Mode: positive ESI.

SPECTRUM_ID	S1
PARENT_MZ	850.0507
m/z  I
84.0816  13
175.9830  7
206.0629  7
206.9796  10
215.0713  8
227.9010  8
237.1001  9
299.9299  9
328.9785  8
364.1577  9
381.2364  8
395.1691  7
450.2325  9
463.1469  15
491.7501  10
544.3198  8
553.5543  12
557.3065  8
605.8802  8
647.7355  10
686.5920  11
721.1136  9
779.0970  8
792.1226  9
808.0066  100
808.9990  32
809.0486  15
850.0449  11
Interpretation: Losses from the precursor: C3H6 to 808.0066. By mass alone: 84.0816 C5H10N+. tR 256 s.

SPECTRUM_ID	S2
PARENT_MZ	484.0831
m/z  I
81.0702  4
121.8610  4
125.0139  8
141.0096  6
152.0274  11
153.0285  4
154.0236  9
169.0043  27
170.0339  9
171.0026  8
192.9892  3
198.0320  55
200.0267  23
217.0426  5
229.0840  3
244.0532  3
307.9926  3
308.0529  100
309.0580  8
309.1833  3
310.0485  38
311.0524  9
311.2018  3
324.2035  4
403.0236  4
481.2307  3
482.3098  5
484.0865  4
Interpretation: Peaks explained: 310.0485 C14H13ClNO5+, 308.0529 C11H15ClNO7+, 198.0320 C9H9ClNO2+. Tentatively O=C(O)C1OC(OC(=O)C(c2ccccc2Cl)N2CCc3sccc3C2)C(O)C(O)C1O or a related isomer (C21H22ClNO8S, [M+H]+). tR 257 s.
Possible structures for C21H22ClNO8S [M+H]+ (probability): O=C(O)C1OC(OC(=O)C(c2ccccc2Cl)N2CCc3sccc3C2)C(O)C(O)C1O, p=0.42; not listed, p=0.58

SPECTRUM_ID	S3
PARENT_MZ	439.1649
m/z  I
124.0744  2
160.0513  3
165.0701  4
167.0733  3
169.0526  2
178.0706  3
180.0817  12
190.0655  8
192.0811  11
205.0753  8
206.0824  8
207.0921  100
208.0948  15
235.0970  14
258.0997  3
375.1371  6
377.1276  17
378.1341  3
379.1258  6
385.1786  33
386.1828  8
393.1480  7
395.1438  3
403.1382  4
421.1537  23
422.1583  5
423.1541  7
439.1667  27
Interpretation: Tentatively CC(O)CCc1nc(Cl)c(CO)n1Cc1ccc(-c2ccccc2-c2nn[nH]n2)cc1 or a related isomer (C22H23ClN6O2, [M+H]+). tR 258 s.
Possible structures for C22H23ClN6O2 [M+H]+ (probability): CC(O)CCc1nc(Cl)c(CO)n1Cc1ccc(-c2ccccc2-c2nn[nH]n2)cc1, p=0.07; CCCC(O)c1nc(Cl)c(CO)n1Cc1ccc(-c2ccccc2-c2nn[nH]n2)cc1, p=0.06; not listed, p=0.87

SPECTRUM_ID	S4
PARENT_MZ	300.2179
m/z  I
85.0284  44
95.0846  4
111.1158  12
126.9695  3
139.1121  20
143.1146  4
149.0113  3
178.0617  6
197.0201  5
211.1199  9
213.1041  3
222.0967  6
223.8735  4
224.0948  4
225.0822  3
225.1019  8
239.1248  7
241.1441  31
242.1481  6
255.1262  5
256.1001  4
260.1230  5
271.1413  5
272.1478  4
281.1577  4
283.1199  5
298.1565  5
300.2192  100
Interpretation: Main product ions: 241.1441 C13H21O4+, 85.0284 C4H5O2+. Best ion formula, uncertain: C16H30NO4+. tR 258 s.

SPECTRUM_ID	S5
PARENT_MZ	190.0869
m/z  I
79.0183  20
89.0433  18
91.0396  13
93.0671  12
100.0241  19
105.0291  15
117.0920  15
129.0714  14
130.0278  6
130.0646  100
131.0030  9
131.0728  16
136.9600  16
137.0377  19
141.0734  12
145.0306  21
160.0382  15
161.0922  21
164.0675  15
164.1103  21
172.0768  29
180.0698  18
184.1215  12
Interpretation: Formula candidates: C11H12NO2+ (score 0.71, explains 27%). The first would be C11H11NO2 as [M+H]+. Losses from the precursor: H2O to 172.0768. By mass alone: 130.0646 C9H8N+, 79.0183 C5H3O+. tR 258 s.

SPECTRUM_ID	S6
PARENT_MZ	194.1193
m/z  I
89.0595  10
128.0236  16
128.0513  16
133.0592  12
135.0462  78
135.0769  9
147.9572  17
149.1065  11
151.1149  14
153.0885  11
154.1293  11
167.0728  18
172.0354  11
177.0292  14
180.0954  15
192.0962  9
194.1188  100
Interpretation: Likely inorganic or metal-containing ion. This scan alone may not settle the call. tR 259 s.

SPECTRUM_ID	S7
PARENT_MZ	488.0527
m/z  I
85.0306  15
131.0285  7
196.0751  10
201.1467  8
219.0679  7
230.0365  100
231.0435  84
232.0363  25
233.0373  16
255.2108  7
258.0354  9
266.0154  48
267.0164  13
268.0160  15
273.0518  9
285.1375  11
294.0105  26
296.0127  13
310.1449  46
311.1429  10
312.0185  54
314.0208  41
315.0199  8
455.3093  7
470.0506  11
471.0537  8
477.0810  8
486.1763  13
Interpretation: Fragment formulas: 314.0208 C10H14Cl2NO6+, 312.0185 C14H12Cl2NO3+, 233.0373 C13H10ClO2+, 230.0365 C13H9ClNO+. Best ion formula, uncertain: C20H20Cl2NO9+. Likely class: Organooxygen compounds. tR 260 s.
Possible structures for C20H19Cl2NO9 [M+H]+ (probability): O=C(Cc1ccc(O)cc1Nc1c(Cl)cccc1Cl)OC1OC(C(=O)O)C(O)C(O)C1O, p=0.10; O=C(Cc1ccccc1Nc1c(Cl)cc(O)cc1Cl)OC1OC(C(=O)O)C(O)C(O)C1O (in silico), p=0.06; not listed, p=0.84

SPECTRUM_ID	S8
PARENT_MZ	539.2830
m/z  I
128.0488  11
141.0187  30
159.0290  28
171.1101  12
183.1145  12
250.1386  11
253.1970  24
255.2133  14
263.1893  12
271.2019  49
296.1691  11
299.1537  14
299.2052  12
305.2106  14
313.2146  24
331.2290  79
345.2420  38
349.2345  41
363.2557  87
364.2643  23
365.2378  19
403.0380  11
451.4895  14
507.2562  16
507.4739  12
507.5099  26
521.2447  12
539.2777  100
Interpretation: Losses from the precursor: CH4O to 507.2562. By mass alone: 141.0187 C6H5O4+. tR 261 s.

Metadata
Organism or sample type: Homo sapiens
Mass spectrometer: maXis 4G
Preparation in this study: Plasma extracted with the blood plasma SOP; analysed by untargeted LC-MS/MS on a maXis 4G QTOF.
Clinical group: healthy
Material: blood plasma
Dataset: Nobel twin study blood plasma
Keywords: blood, serum, twins, NAFLD, Cirrhosis
